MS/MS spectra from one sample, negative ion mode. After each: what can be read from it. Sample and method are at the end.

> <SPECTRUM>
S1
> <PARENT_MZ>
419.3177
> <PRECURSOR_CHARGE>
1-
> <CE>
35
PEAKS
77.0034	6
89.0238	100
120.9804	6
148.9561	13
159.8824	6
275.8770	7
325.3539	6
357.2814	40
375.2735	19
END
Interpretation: Formula candidates: C26H43O4-, score 0.69. If right, neutral C26H44O4, [M-H]-. Observed at 1.5 min.

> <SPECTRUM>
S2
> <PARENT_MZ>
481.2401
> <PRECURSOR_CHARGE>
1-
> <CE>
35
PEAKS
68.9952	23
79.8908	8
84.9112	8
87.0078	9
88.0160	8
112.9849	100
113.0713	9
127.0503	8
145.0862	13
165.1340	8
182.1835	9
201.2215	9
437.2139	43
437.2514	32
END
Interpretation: Losses from the precursor: CO2 to 437.2514. The spectrum may be mixed. Observed at 1.7 min.

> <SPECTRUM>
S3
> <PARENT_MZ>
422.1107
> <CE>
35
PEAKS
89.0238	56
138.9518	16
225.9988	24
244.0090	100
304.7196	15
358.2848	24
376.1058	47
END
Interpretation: Formula candidates: C19H20NO10-, score 0.56. Assuming C19H20NO10-: fragment formulas: 376.1058 C18H18NO8-, 244.0090 C8H6NO8-, 89.0238 C3H5O3-. Losses from the precursor: CH2O2 to 376.1058. The spectrum may be mixed. Observed at 1.4 min.

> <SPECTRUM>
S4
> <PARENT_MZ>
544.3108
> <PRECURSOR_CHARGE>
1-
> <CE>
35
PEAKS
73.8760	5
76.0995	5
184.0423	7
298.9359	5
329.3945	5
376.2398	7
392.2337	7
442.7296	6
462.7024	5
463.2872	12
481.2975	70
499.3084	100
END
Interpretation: Formula candidates: C27H46NO10-, score 0.55. Observed at 1.5 min.

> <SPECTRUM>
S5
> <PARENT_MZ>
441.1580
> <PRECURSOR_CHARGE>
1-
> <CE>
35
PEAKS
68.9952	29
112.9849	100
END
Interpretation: Formula candidates: C20H24F3N4O2S-, score 0.20. Observed at 1.6 min.

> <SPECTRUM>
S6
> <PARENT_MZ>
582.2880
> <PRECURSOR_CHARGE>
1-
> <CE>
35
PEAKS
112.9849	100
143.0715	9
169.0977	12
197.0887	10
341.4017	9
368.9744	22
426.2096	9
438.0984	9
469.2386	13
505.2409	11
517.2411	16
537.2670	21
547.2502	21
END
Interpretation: Losses from the precursor: H2O + NH3 to 547.2502, CH3NO to 537.2670. Observed at 1.7 min.

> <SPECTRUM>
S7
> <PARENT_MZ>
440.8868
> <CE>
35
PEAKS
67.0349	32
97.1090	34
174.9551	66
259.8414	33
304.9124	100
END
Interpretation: Likely inorganic or metal-containing ion. The spectrum may be mixed. Observed at 1.4 min.

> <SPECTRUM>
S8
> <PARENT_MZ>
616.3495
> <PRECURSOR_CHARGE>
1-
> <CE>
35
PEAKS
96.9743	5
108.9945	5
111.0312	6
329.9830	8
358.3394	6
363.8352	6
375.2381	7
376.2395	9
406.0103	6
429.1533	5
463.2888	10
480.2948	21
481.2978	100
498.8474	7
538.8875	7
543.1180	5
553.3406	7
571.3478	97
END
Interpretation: Formula candidates: C31H54NO9S-, score 0.14. Observed at 1.5 min.

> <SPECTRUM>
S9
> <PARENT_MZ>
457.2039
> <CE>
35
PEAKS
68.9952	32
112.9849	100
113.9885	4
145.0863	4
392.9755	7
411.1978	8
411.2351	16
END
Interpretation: Ion formula probably C20H38ClO7S-. This ion alone may not settle the call. Much of the strong signal is not assigned to this ion. Observed at 1.7 min.

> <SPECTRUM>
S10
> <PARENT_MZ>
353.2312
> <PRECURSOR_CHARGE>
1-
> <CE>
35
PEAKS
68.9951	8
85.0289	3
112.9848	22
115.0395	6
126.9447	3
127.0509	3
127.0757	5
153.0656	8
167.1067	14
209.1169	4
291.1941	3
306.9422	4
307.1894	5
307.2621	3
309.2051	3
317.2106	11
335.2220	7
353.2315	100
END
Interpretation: Likely formula C20H34O5 ([M-H]-, ion C20H33O5-). This scan alone may not settle the call. Observed at 1.7 min.

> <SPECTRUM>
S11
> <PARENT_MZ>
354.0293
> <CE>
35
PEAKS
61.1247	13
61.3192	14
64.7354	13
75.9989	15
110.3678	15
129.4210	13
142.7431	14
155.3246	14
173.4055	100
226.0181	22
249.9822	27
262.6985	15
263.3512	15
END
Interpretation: Ion formula probably C16H14Cl2NO4-. This scan alone may not settle the call. Much of the strong signal is not assigned to this ion. Observed at 1.5 min.

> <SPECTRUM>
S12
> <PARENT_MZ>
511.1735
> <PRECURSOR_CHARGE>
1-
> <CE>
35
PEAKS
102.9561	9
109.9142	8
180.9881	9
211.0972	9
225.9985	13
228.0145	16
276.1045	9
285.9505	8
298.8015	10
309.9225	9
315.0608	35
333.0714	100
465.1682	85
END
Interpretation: Formula candidates: C26H27N2O9-, score 0.24; C23H31N2O9S-, score 0.17; C27H31N2O4S2-, score 0.10. Losses from the precursor: CH2O2 to 465.1682. Observed at 1.5 min.

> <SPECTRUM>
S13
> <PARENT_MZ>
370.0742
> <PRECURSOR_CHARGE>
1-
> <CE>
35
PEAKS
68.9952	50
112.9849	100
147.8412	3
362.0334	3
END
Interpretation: Likely inorganic or metal-containing ion. Observed at 1.6 min.

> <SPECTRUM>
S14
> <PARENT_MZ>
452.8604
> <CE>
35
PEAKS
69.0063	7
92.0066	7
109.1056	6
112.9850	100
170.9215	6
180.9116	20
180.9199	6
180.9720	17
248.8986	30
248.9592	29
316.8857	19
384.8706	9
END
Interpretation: Likely inorganic or metal-containing ion. The spectrum may be mixed. Observed at 1.4 min.

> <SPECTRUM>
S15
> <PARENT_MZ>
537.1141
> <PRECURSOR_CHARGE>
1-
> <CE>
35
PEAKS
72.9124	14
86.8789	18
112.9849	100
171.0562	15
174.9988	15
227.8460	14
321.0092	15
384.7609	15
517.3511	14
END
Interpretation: Likely inorganic or metal-containing ion. Observed at 1.5 min.

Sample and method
Sample origin: Homo sapiens
Acquired on: Obitrap ID-X Tribrid
Run details: decomposition stage: Skeletonised; method: HILIC, negative ESI, metabolomics; clinical group: deceased body donor; time: 872 days post-mortem; material: tibial bone
Study: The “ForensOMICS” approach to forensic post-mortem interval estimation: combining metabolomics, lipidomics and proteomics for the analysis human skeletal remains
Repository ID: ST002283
